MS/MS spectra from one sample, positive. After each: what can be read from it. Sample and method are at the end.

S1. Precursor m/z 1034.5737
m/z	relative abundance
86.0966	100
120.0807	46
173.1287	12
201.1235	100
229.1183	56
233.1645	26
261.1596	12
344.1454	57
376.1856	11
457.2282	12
Ion formula probably C49H80N9O15+. tR 3.8 min.
Annotated peaks: 261.1596 C15H21N2O2+ | 233.1645 C14H21N2O+ | 201.1235 C9H17N2O3+ | 173.1287 C8H17N2O2+ | 120.0807 C8H10N+ | 86.0966 C5H12N+

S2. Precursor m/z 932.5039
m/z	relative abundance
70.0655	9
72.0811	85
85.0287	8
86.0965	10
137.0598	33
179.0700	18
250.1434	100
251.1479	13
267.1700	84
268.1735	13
Low-mass fragments fit 86.0965 C5H12N+, 85.0287 C4H5O2+, 72.0811 C4H10N+, 70.0655 C4H8N+. tR 3.5 min.

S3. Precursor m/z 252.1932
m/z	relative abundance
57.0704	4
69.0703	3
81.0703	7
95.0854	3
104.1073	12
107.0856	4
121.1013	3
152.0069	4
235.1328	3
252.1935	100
Likely formula C13H27NO2 ([M+Na]+, ion C13H27NNaO2+). Class: Fatty Acyls. This ion alone may not settle the call. tR 3.8 min.
Annotated peaks: 252.1935 C13H27NNaO2+ precursor | 121.1013 C9H13+ | 107.0856 C8H11+ | 104.1073 C5H14NO+ | 95.0854 C7H11+ | 81.0703 C6H9+ | 69.0703 C5H9+ | 57.0704 C4H9+

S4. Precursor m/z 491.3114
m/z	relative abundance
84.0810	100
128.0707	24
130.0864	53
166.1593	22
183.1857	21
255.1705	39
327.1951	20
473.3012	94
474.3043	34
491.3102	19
Ion formula probably C27H43N2O6+. tR 4.0 min.
Annotated peaks: 491.3102 C27H43N2O6+ precursor | 473.3012 C27H41N2O5+ (H2O lost) | 327.1951 C21H27O3+ | 255.1705 C13H23N2O3+ | 183.1857 C11H23N2+ | 166.1593 C11H20N+ | 130.0864 C6H12NO2+ | 128.0707 C6H10NO2+ | 84.0810 C5H10N+

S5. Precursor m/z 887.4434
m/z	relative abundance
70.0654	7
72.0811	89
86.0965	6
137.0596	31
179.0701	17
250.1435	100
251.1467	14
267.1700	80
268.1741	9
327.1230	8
Low-mass fragments fit 86.0965 C5H12N+, 72.0811 C4H10N+, 70.0654 C4H8N+. tR 3.5 min.

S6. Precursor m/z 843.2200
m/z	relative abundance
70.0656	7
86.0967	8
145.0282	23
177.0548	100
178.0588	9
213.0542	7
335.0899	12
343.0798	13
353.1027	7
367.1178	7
Low-mass fragments fit 86.0967 C5H12N+, 70.0656 C4H8N+. tR 3.9 min.

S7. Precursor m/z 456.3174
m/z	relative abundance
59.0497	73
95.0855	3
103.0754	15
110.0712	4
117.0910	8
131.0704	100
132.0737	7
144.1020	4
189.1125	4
Likely formula C21H42O9 ([M+NH4]+, ion C21H46NO9+). This scan alone may not settle the call. tR 3.7 min.
Structure candidates for C21H42O9 [M+NH4]+, most likely first: 13% CC(O)COC(C)COC(C)COC(C)COC(C)COC(C)COC(C)C(=O)O (in silico) | 4% CC(O)COC(C)COC(C)COC(C)COC(C)COC(C)COCCC(=O)O | 83% none of these
Annotated peaks: 189.1125 C9H17O4+ | 131.0704 C6H11O3+ | 117.0910 C6H13O2+ | 103.0754 C5H11O2+ | 59.0497 C3H7O+

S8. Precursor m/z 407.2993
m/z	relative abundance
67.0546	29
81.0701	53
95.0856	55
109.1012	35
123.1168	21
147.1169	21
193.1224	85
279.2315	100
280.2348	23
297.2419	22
Likely formula C21H42O7 ([M+H]+, ion C21H43O7+). This scan alone may not settle the call. tR 3.8 min.
Annotated peaks: 297.2419 C18H33O3+ | 279.2315 C18H31O2+ | 193.1224 C12H17O2+ | 147.1169 C11H15+ | 123.1168 C9H15+ | 109.1012 C8H13+ | 95.0856 C7H11+ | 81.0701 C6H9+ | 67.0546 C5H7+

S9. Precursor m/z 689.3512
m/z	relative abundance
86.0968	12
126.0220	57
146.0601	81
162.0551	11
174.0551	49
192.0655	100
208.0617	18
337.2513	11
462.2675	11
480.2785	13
Low-mass fragments fit 86.0968 C5H12N+. tR 3.9 min.

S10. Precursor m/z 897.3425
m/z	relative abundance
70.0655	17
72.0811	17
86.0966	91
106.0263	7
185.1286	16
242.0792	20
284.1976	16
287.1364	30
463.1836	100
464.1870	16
Low-mass fragments fit 86.0966 C5H12N+, 72.0811 C4H10N+, 70.0655 C4H8N+. Often a marker: 86.0966 (leucine or isoleucine immonium), 70.0655 (proline immonium); isomers are possible. tR 3.8 min.

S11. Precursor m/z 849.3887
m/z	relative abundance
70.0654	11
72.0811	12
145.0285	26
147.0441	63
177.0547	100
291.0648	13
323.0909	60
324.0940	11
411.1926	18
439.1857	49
Low-mass fragments fit 72.0811 C4H10N+, 70.0654 C4H8N+. tR 3.4 min.

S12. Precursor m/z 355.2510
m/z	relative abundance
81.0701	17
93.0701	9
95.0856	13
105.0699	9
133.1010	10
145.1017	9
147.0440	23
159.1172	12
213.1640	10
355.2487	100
Formula candidates: C19H36N2O2P+, score 0.28. Low-mass fragments fit 145.1017 C11H13+, 133.1010 C10H13+, 105.0699 C8H9+, 95.0856 C7H11+, 93.0701 C7H9+, 81.0701 C6H9+. tR 3.7 min.

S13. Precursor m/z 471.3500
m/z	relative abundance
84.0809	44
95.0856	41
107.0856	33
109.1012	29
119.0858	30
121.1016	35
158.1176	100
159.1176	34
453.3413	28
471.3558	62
Mass differences fit H2O to 453.3413. Low-mass fragments fit 159.1176 C12H15+, 121.1016 C9H13+, 119.0858 C9H11+, 109.1012 C8H13+, 107.0856 C8H11+, 95.0856 C7H11+, 84.0809 C5H10N+. Often a marker: 84.0809 (lysine or pipecolate immonium); isomers are possible. tR 3.7 min.

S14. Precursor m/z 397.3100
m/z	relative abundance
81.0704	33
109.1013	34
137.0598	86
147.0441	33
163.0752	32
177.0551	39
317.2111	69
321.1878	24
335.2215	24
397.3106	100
Likely formula C27H40O2 ([M+H]+, ion C27H41O2+). tR 3.7 min.
Structure candidates for C27H40O2 [M+H]+, most likely first: 24% delta-Tocotrienol, CC(C)=CCCC(C)=CCCC(C)=CCCC1(C)CCc2cc(O)cc(C)c2O1 | 3% CC(C)=CCCC(C)=CCCC(C)=CCCC1(C)CCc2cc(C)cc(O)c2O1 | 73% none of these
Annotated peaks: 397.3106 C27H41O2+ precursor | 163.0752 C10H11O2+ | 147.0441 C9H7O2+ | 137.0598 C8H9O2+ | 109.1013 C8H13+ | 81.0704 C6H9+

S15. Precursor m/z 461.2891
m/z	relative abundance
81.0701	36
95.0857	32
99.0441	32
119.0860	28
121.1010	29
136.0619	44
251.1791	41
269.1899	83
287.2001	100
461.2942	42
Low-mass fragments fit 121.1010 C9H13+, 119.0860 C9H11+, 95.0857 C7H11+, 81.0701 C6H9+. tR 3.8 min.

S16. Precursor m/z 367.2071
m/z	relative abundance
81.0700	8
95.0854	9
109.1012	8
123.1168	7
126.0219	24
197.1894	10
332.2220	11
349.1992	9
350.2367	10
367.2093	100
Low-mass fragments fit 123.1168 C9H15+, 109.1012 C8H13+, 95.0854 C7H11+, 81.0700 C6H9+. tR 3.5 min.

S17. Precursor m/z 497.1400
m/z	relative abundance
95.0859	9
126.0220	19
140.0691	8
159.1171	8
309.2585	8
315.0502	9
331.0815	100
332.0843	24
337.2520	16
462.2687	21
Formula candidates: C21H25N2O12+, score 0.09. Low-mass fragments fit 159.1171 C12H15+, 95.0859 C7H11+. tR 3.7 min.

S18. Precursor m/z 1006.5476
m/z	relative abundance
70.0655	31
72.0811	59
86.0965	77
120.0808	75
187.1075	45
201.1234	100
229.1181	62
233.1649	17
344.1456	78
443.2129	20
Likely formula C47H75N9O15 ([M+H]+, ion C47H76N9O15+). tR 3.6 min.
Annotated peaks: 233.1649 C14H21N2O+ | 201.1234 C9H17N2O3+ | 187.1075 C8H15N2O3+ | 120.0808 C8H10N+ | 86.0965 C5H12N+ | 72.0811 C4H10N+ | 70.0655 C4H8N+

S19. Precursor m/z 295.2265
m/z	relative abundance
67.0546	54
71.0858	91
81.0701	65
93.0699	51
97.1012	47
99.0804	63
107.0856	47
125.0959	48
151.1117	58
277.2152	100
Mass differences fit H2O to 277.2152. Low-mass fragments fit 107.0856 C8H11+, 97.1012 C7H13+, 93.0699 C7H9+, 81.0701 C6H9+, 71.0858 C5H11+, 67.0546 C5H7+. tR 3.4 min.

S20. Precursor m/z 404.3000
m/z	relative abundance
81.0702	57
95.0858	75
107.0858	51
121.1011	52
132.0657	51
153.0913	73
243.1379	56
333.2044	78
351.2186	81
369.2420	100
Ion formula probably C21H42NO6+. This ion alone may not settle the call. tR 4.0 min.
Annotated peaks: 153.0913 C9H13O2+ | 132.0657 C5H10NO3+ | 121.1011 C9H13+ | 107.0858 C8H11+ | 95.0858 C7H11+ | 81.0702 C6H9+

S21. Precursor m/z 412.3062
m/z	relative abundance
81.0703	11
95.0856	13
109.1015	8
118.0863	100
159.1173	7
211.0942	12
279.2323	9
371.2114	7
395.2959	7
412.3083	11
Ion formula probably C23H42NO5+. tR 4.0 min.
Annotated peaks: 412.3083 C23H42NO5+ precursor | 279.2323 C18H31O2+ | 159.1173 C12H15+ | 118.0863 C5H12NO2+ | 109.1015 C8H13+ | 95.0856 C7H11+ | 81.0703 C6H9+

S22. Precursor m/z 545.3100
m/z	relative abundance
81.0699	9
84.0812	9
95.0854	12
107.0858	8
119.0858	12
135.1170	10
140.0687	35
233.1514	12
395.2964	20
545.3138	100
Low-mass fragments fit 135.1170 C10H15+, 119.0858 C9H11+, 107.0858 C8H11+, 95.0854 C7H11+, 84.0812 C5H10N+, 81.0699 C6H9+. Often a marker: 84.0812 (lysine or pipecolate immonium); isomers are possible. tR 4.0 min.

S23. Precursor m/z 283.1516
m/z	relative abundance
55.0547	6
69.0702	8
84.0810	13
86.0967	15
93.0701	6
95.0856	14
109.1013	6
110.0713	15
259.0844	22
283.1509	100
Low-mass fragments fit 109.1013 C8H13+, 95.0856 C7H11+, 93.0701 C7H9+, 86.0967 C5H12N+, 84.0810 C5H10N+, 69.0702 C5H9+, 55.0547 C4H7+. Often a marker: 86.0967 (leucine or isoleucine immonium), 84.0810 (lysine or pipecolate immonium); isomers are possible. tR 3.5 min.

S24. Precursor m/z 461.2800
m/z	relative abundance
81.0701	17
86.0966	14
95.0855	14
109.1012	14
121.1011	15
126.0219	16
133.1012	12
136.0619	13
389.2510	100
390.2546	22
Low-mass fragments fit 133.1012 C10H13+, 121.1011 C9H13+, 109.1012 C8H13+, 95.0855 C7H11+, 86.0966 C5H12N+, 81.0701 C6H9+. tR 3.7 min.

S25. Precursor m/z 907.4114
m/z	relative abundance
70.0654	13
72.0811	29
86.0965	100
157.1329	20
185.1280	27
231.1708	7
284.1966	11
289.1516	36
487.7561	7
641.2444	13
Low-mass fragments fit 86.0965 C5H12N+, 72.0811 C4H10N+, 70.0654 C4H8N+. Often a marker: 86.0965 (leucine or isoleucine immonium); isomers are possible. tR 3.6 min.

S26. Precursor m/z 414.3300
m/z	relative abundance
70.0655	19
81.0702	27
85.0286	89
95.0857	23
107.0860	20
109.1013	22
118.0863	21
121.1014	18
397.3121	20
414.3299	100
Low-mass fragments fit 121.1014 C9H13+, 118.0863 C5H12NO2+, 109.1013 C8H13+, 107.0860 C8H11+, 95.0857 C7H11+, 85.0286 C4H5O2+, 81.0702 C6H9+, 70.0655 C4H8N+. Often a marker: 70.0655 (proline immonium); isomers are possible. tR 4.1 min.

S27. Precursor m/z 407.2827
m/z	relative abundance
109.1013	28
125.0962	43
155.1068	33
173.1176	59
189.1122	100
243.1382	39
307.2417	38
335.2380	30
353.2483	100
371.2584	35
[M+H]+ of C24H38O5; probably 3-alpha-7-beta-12-keto, CC(CCC(=O)O)C1CCC2C3C(O)CC4CC(O)CCC4(C)C3CC(=O)C12C or a near isomer. Class: Steroids and steroid derivatives. tR 4.0 min.
Structure candidates for C24H38O5 [M+H]+, most likely first: 49% 3-alpha-7-beta-12-keto, CC(CCC(=O)O)C1CCC2C3C(O)CC4CC(O)CCC4(C)C3CC(=O)C12C | 13% 3alpha,12beta-Dihydroxy-11-oxo-5beta-cholan-24-oic Acid, CC(CCC(=O)O)C1CCC2C3CCC4CC(O)CCC4(C)C3C(=O)C(O)C12C | 6% 3alpha,9alpha-Dihydroxy-11-oxo-5beta-cholan-24-oic Acid, CC(CCC(=O)O)C1CCC2C3CCC4CC(O)CCC4(C)C3(O)C(=O)CC12C | 6% CC(CCC(=O)O)C1CC(=O)C2C3CCC4CC(O)CCC4(C)C3CC(O)C12C | 26% none of these
Annotated peaks: 371.2584 C24H35O3+ (2 H2O lost) | 353.2483 C24H33O2+ (3 H2O lost) | 335.2380 C24H31O+ (H8O4 lost) | 307.2417 C23H31+ | 189.1122 C9H17O4+ | 173.1176 C9H17O3+ | 155.1068 C9H15O2+ | 125.0962 C8H13O+ | 109.1013 C8H13+

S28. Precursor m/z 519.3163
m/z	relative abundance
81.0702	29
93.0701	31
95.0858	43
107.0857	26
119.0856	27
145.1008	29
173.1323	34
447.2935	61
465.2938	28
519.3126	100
Low-mass fragments fit 173.1323 C13H17+, 145.1008 C11H13+, 119.0856 C9H11+, 107.0857 C8H11+, 95.0858 C7H11+, 93.0701 C7H9+, 81.0702 C6H9+. tR 4.0 min.

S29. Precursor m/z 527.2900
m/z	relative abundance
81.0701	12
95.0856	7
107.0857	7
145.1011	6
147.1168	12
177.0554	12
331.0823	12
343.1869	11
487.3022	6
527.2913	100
Low-mass fragments fit 147.1168 C11H15+, 145.1011 C11H13+, 107.0857 C8H11+, 95.0856 C7H11+, 81.0701 C6H9+. tR 4.1 min.

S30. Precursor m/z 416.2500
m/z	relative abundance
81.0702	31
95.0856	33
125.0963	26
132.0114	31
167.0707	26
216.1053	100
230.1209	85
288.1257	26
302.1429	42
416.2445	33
Low-mass fragments fit 95.0856 C7H11+, 81.0702 C6H9+. tR 3.9 min.

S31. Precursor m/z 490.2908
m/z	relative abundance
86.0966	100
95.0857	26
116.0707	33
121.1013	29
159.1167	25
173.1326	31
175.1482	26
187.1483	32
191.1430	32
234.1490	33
Likely formula C26H39N3O6 ([M+H]+, ion C26H40N3O6+). Class: Carboxylic acids and derivatives. tR 3.9 min.
Annotated peaks: 234.1490 C14H20NO2+ | 191.1430 C13H19O+ | 187.1483 C14H19+ | 175.1482 C13H19+ | 173.1326 C13H17+ | 159.1167 C12H15+ | 121.1013 C9H13+ | 116.0707 C5H10NO2+ | 95.0857 C7H11+ | 86.0966 C5H12N+

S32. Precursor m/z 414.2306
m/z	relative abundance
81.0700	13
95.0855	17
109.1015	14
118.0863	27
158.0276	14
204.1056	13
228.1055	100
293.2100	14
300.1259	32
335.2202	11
Formula candidates: C21H36NO5S+, score 0.81. Top candidate: [M+H]+ of C21H35NO5S. If C21H36NO5S+: fragments: 335.2202 C20H31O4+, 300.1259 C14H22NO4S+, 293.2100 C18H29O3+, 228.1055 C11H18NO2S+, 204.1056 C9H18NO2S+, 158.0276 C6H8NO2S+, 118.0863 C5H12NO2+, 109.1015 C8H13+, 95.0855 C7H11+, 81.0700 C6H9+. tR 3.9 min.

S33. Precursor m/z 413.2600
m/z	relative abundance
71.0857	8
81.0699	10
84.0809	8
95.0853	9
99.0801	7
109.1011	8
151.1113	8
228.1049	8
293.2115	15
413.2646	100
Low-mass fragments fit 109.1011 C8H13+, 95.0853 C7H11+, 84.0809 C5H10N+, 81.0699 C6H9+, 71.0857 C5H11+. Often a marker: 84.0809 (lysine or pipecolate immonium); isomers are possible. tR 3.7 min.

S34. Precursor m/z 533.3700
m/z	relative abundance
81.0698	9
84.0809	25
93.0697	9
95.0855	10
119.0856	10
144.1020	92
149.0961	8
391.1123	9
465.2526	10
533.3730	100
Low-mass fragments fit 119.0856 C9H11+, 95.0855 C7H11+, 93.0697 C7H9+, 84.0809 C5H10N+, 81.0698 C6H9+. Often a marker: 84.0809 (lysine or pipecolate immonium); isomers are possible. tR 4.1 min.

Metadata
Organism or sample type: Mus musculus
Acquired on: Q Exactive
Preparation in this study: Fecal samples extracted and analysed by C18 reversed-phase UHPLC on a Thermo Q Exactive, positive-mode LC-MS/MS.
Sample: treatment: sleep disruption; latitude and longitude as deposited: 42.06 N, 87.67 W; medium: regular chow diet; strain: C57BL/6N; time: day 2 of sleep disruption; method: C18 RP UHPLC, Q Exactive, positive mode; material: feces
Project: ONR MouseStudy
Keywords: Sleep Disruption
